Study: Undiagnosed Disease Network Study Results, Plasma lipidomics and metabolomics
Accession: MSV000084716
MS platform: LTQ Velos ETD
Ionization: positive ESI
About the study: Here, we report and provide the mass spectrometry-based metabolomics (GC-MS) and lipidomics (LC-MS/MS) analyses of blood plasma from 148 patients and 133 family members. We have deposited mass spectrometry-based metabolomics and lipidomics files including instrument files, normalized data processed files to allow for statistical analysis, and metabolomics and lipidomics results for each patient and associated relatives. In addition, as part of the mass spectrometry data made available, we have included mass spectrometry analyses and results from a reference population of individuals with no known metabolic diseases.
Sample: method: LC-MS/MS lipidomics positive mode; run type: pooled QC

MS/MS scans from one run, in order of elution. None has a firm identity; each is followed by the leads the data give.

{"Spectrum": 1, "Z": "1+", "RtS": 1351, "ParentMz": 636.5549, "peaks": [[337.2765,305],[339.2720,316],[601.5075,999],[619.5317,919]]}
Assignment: Tentative composition C39H74NO5+.

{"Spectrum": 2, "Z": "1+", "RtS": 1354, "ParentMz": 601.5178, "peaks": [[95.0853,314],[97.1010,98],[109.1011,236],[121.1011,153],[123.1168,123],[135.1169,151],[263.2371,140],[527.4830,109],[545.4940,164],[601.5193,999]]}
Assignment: C39H69O4+; most likely C39H70O5 as [M+H-H2O]+. No structure assigned.
Assigned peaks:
- 95.0853 C7H11+
- 97.1010 C7H13+
- 109.1011 C8H13+
- 121.1011 C9H13+
- 123.1168 C9H15+
- 135.1169 C10H15+
- 263.2371 C18H31O+
- 527.4830 C36H63O2+ (loss of C3H6O2)
- 545.4940 C36H65O3+ (loss of C3H4O)
- 601.5193 C39H69O4+ (precursor)

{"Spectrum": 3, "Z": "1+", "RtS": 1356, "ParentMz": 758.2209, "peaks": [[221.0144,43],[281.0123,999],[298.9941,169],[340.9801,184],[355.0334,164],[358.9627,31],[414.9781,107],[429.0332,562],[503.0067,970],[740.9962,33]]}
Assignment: Reads as siloxane background ion. A better scan would help confirm this.

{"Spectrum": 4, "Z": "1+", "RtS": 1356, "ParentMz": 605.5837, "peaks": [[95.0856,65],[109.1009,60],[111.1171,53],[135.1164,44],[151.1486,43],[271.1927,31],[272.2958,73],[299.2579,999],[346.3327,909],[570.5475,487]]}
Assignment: Mass differences fit H2O + NH3 to 570.5475. Small ions: 111.1171 C8H15+, 109.1009 C8H13+, 95.0856 C7H11+.

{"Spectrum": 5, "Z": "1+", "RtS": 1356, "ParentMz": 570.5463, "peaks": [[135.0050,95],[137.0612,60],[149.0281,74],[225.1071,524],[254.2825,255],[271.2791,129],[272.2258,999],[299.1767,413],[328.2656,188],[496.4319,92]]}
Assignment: Tentative composition C35H72NO4+. A better scan would help confirm this. Much of the strong signal is not assigned to this ion.

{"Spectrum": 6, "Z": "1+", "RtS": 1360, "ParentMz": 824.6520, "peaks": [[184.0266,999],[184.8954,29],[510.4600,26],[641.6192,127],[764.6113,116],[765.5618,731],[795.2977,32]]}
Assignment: Ion formula C48H91NO7P+; adduct and structure open. A better scan would help confirm this.

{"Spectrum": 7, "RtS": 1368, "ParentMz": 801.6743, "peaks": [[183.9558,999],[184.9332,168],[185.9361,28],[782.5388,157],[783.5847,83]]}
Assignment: Tentative composition C46H92N2O6P+. The selected precursor is its M+2 isotope peak.

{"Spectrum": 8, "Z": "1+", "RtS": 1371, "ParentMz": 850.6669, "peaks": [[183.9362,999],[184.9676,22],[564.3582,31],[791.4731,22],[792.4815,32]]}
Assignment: Tentative composition C50H93NO7P+. Much of the strong signal is not assigned to this ion.

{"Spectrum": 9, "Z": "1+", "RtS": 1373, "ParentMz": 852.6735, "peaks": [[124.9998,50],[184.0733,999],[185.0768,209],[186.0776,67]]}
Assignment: Probably PC O-42:5, C50H92NO7P, as [M+H]+. The selected precursor is its M+2 isotope peak.

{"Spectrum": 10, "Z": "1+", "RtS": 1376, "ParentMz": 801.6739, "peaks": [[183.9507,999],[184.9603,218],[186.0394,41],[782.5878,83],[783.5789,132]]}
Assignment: Tentative composition C46H92N2O6P+. The selected precursor is its M+2 isotope peak.

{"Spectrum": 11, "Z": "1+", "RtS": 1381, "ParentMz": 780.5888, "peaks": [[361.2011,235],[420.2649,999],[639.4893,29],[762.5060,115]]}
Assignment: Tentative composition C45H83NO7P+. A better scan would help confirm this.
Assigned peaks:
- 420.2649 C24H39NO3P+

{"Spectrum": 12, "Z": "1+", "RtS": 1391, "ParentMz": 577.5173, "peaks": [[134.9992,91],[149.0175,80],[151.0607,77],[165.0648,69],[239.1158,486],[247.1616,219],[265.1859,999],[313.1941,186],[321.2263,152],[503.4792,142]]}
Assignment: Ion formula C37H69O4+; adduct and structure open. A better scan would help confirm this. Much of the strong signal is not assigned to this ion.

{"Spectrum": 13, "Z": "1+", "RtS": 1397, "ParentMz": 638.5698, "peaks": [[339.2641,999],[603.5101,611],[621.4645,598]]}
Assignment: Tentative composition C39H76NO5+. Much of the strong signal is not assigned to this ion.

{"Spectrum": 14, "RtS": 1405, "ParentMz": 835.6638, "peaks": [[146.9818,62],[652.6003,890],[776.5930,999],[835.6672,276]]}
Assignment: C47H93N2NaO6P+; most likely C47H93N2O6P as [M+Na]+. No structure assigned.
Assigned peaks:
- 146.9818 C2H5NaO4P+
- 776.5930 C44H84NNaO6P+ (loss of C3H9N)
- 835.6672 C47H93N2NaO6P+ (precursor)

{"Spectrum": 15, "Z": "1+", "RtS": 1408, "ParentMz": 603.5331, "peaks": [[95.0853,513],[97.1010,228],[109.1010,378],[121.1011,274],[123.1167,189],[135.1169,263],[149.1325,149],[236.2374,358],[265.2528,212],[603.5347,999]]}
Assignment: C39H71O4+; most likely C39H72O5 as [M+H-H2O]+. No structure assigned. Class: Glycerolipids.
Assigned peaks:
- 95.0853 C7H11+
- 97.1010 C7H13+
- 109.1010 C8H13+
- 121.1011 C9H13+
- 123.1167 C9H15+
- 135.1169 C10H15+
- 149.1325 C11H17+
- 265.2528 C18H33O+
- 603.5347 C39H71O4+ (precursor)

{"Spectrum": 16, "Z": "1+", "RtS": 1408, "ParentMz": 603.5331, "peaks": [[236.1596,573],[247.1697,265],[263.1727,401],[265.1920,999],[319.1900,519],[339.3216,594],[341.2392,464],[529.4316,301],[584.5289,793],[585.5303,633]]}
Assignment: Ion formula C39H71O4+; adduct and structure open. A better scan would help confirm this. Much of the strong signal is not assigned to this ion.

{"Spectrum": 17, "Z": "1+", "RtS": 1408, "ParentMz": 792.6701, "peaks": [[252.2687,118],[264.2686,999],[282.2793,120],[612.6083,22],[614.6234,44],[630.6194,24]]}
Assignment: Probably HexCer 42:2;O2, C48H91NO8, as [M+H-H2O]+.
Assigned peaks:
- 252.2687 C17H34N+
- 264.2686 C18H34N+
- 282.2793 C18H36NO+
- 614.6234 C42H80NO+ (loss of C6H10O6)

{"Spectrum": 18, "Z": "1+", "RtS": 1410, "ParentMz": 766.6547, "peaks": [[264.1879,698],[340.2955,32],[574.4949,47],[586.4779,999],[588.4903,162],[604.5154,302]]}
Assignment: C46H88NO7+; most likely C46H89NO8 as [M+H-H2O]+. No structure assigned. A better scan would help confirm this.
Assigned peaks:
- 264.1879 C20H24+•
- 604.5154 C34H70NO7+ (loss of C12H18)

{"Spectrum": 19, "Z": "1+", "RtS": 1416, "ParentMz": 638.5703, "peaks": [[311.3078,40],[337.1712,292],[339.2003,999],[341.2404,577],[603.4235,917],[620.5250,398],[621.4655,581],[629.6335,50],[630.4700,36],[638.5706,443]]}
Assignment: Tentative composition C39H76NO5+. A better scan would help confirm this. Much of the strong signal is not assigned to this ion.

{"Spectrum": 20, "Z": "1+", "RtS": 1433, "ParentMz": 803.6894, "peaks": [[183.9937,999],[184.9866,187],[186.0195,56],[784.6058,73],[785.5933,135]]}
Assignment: Tentative composition C46H94N2O6P+. The selected precursor is its M+2 isotope peak.

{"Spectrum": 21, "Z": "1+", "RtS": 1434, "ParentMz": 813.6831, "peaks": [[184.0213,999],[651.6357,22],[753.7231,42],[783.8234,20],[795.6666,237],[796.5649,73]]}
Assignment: Tentative composition C47H94N2O6P+. A better scan would help confirm this. Much of the strong signal is not assigned to this ion.

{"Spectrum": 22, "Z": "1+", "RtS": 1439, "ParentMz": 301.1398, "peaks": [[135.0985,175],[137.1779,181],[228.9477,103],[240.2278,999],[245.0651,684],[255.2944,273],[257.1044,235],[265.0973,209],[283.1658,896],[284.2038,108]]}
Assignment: Ion formula C16H22NaO4+; adduct and structure open. Another ion of the same compound would help confirm this.

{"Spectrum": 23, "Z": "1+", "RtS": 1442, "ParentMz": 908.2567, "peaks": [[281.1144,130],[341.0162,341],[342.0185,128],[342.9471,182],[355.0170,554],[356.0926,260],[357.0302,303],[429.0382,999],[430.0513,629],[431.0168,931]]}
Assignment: Reads as siloxane background ion. A better scan would help confirm this.

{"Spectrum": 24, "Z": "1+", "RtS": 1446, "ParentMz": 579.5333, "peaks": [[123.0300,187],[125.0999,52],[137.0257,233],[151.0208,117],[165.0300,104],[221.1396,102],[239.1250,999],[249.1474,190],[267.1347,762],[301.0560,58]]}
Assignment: Ion formula C37H71O4+; adduct and structure open. A better scan would help confirm this.

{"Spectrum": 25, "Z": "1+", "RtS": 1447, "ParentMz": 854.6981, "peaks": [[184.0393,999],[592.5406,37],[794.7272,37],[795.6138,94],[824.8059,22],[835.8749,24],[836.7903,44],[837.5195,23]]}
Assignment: Tentative composition C50H97NO7P+. A better scan would help confirm this.
Assigned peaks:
- 184.0393 C11H6NO2+

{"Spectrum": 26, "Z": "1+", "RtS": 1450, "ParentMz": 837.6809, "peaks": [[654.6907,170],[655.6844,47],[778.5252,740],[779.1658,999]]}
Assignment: Ion formula C47H95N2NaO6P+; adduct and structure open. A better scan would help confirm this. Much of the strong signal is not assigned to this ion.

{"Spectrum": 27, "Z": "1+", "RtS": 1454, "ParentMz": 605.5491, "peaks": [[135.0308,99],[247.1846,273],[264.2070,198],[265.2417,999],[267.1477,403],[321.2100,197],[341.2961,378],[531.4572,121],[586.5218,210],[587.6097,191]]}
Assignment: Tentative composition C39H73O4+. A better scan would help confirm this. Much of the strong signal is not assigned to this ion.

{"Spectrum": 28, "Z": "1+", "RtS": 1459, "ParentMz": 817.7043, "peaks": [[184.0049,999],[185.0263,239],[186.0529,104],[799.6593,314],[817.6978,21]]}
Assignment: Tentative composition C47H96N2O6P+. The selected precursor is its M+2 isotope peak.

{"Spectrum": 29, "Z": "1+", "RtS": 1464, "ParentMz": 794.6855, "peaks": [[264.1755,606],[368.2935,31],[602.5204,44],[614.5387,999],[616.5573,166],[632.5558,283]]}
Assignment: Ion formula C48H92NO7+; adduct and structure open. A better scan would help confirm this.

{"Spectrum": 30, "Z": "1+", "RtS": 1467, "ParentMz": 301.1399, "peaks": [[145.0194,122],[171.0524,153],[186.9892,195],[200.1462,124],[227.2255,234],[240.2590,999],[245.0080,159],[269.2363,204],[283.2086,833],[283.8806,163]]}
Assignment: Ion formula C16H22NaO4+; adduct and structure open. Another ion of the same compound would help confirm this.

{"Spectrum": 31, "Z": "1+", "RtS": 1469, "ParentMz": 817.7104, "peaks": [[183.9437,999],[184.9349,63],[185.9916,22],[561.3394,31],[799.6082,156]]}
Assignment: Tentative composition C47H98N2O6P+. A better scan would help confirm this. Much of the strong signal is not assigned to this ion.

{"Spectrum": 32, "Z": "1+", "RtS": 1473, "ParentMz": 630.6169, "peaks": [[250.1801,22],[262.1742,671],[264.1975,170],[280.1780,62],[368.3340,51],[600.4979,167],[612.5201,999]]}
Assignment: Tentative composition C42H80NO2+. A better scan would help confirm this. Much of the strong signal is not assigned to this ion.

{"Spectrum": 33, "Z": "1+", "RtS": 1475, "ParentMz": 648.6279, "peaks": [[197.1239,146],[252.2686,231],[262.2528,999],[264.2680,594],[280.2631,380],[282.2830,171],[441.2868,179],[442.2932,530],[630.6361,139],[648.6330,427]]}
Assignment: C42H82NO3+; most likely C42H81NO3 as [M+H]+. No structure assigned.

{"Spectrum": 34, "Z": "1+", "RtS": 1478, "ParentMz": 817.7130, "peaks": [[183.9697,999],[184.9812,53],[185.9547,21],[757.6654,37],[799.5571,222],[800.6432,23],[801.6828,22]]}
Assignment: Tentative composition C47H98N2O6P+. A better scan would help confirm this. Much of the strong signal is not assigned to this ion.
